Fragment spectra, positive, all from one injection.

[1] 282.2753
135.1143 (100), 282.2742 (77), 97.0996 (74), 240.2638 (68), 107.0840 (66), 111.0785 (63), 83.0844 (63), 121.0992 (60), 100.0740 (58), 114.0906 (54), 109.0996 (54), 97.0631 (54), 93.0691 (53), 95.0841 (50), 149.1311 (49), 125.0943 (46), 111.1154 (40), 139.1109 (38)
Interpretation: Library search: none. Formula: undetermined. Precursor loses C2H2O to 240.2638. Retention 477 s.

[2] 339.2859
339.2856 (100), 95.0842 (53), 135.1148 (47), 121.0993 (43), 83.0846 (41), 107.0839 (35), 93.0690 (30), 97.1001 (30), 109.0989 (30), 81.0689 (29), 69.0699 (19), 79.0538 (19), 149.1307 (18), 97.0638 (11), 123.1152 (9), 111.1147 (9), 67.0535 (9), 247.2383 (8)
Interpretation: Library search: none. Formula: undetermined. Fragments with one fitting formula: 97.1001 C7H13+, 93.0690 C7H9+, 83.0846 C6H11+, 81.0689 C6H9+, 79.0538 C6H7+, 69.0699 C5H9+, 67.0535 C5H7+. Retention 482 s.

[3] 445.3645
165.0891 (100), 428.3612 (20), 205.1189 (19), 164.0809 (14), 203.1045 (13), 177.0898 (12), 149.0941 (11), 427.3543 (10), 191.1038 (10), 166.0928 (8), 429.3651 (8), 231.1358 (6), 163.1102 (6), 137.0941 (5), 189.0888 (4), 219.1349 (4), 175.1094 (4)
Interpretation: Peaks explained: 203.1045 C13H15O2+, 165.0891 C10H13O2+. Likely formula C29H48O3 ([M+H]+, ion C29H49O3+). (p = 0.86). Retention 537 s.
Structure candidates for C29H48O3 [M+H]+, most likely first: Cc1c(C)c2c(c(C)c1O)CC(=O)C(C)(CCCC(C)CCCC(C)CCCC(C)C)O2, p=17%; Cc1c(C)c2c(c(C)c1O)CCC(C)(CCCC(C)CCCC(C)CCCC1(C)CO1)O2 (in silico), p=6%; not listed, p=77%

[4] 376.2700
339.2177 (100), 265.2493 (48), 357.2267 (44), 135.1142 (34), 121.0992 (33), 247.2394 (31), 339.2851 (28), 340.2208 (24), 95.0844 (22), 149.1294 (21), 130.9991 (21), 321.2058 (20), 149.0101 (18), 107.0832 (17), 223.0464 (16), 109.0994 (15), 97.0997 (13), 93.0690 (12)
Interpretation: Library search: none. Formula: undetermined. Fragments with one fitting formula: 97.0997 C7H13+, 93.0690 C7H9+. Retention 487 s.

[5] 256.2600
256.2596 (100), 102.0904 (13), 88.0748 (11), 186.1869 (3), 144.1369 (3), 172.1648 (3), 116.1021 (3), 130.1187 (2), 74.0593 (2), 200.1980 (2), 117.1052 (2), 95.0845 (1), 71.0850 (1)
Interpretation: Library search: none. Formula: undetermined. Retention 469 s.

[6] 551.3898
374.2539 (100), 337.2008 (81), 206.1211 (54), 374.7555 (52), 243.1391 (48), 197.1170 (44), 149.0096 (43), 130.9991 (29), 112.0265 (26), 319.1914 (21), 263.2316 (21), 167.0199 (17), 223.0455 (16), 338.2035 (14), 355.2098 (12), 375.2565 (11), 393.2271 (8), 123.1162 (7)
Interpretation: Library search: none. Formula: undetermined. Fragments with one fitting formula: 123.1162 C9H15+. Retention 455 s.

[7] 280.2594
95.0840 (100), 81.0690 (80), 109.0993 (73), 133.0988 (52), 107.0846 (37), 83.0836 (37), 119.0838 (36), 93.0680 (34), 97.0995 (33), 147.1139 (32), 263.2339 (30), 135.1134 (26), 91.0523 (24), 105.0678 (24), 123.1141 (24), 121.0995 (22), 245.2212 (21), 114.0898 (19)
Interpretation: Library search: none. Formula: undetermined. Precursor loses H2O + NH3 to 245.2212. Retention 450 s.

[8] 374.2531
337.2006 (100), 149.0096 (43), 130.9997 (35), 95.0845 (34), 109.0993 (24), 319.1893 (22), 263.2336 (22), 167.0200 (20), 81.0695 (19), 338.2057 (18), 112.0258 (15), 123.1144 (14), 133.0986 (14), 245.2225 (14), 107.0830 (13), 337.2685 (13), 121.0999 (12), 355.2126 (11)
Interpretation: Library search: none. Formula: undetermined. Fragments with one fitting formula: 95.0845 C7H11+, 81.0695 C6H9+. Retention 455 s.

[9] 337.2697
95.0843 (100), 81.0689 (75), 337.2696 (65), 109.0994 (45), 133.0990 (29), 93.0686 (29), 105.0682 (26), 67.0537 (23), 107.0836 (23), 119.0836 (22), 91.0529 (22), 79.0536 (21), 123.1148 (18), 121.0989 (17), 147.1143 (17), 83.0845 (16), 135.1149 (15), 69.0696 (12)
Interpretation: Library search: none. Formula: undetermined. Fragments with one fitting formula: 83.0845 C6H11+, 81.0689 C6H9+, 79.0536 C6H7+, 69.0696 C5H9+, 67.0537 C5H7+. Retention 454 s.

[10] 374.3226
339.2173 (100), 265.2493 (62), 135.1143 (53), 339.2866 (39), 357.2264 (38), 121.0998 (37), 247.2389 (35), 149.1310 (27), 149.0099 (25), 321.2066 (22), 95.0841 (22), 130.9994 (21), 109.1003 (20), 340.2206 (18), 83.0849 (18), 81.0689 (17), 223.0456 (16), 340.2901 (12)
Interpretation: Assigned ions: 339.2866 C21H39O3+, 265.2493 C18H33O+, 247.2389 C18H31+, 149.1310 C11H17+, 121.0998 C9H13+, 95.0841 C7H11+. Composition C21H44NO4+; not identified further. Retention 487 s.

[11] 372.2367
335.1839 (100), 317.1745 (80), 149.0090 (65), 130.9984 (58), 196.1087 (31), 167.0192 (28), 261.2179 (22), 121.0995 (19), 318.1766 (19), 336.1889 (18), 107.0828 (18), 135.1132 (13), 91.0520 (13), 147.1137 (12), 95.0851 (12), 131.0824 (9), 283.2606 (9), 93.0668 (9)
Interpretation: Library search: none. Formula: undetermined. Fragments with one fitting formula: 95.0851 C7H11+. Retention 435 s.

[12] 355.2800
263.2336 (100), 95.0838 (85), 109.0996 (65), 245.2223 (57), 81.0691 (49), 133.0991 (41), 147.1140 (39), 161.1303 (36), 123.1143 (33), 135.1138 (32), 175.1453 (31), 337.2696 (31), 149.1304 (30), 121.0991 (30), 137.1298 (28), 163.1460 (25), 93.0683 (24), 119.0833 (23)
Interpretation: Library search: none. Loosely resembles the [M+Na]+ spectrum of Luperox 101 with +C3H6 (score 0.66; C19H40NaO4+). Formula: undetermined. Fragments with one fitting formula: 81.0691 C6H9+. Retention 452 s.

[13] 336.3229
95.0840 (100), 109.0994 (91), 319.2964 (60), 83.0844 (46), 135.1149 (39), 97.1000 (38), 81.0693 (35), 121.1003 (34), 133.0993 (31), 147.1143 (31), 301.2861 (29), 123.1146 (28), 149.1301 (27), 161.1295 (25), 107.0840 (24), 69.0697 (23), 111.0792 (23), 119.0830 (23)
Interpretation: Peaks explained: 319.2964 C22H39O+, 109.0994 C8H13+, 95.0840 C7H11+. Best ion formula, uncertain: C22H42NO+. (p = 0.80). Retention 526 s.

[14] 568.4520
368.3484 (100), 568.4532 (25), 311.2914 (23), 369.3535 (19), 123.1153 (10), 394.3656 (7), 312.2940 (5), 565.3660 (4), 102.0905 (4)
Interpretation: Assigned ions: 368.3484 C23H46NO2+, 311.2914 C20H39O2+, 123.1153 C9H15+. Likely formula C33H61NO6 ([M+H]+, ion C33H62NO6+). (p = 0.85). Retention 504 s.
Structure candidates for C33H61NO6 [M+H]+, most likely first: CCCCCCCCCCCCCCCCCC(=O)OCCN1C(C)(C)CC(OC(=O)CCC(=O)O)CC1(C)C (in silico), p=21%; not listed, p=79%

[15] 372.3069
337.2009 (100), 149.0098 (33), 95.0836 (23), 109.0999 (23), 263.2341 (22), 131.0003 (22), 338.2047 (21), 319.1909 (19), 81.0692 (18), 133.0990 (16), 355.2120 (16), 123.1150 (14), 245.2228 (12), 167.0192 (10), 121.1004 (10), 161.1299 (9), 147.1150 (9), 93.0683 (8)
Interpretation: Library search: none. Formula: undetermined. Fragments with one fitting formula: 121.1004 C9H13+, 81.0692 C6H9+. Retention 460 s.

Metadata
Sample origin: Mus musculus
MS platform: impact
Method: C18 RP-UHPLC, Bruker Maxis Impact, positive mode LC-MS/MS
Tags: GNPS, Metabolomics, mus musculus
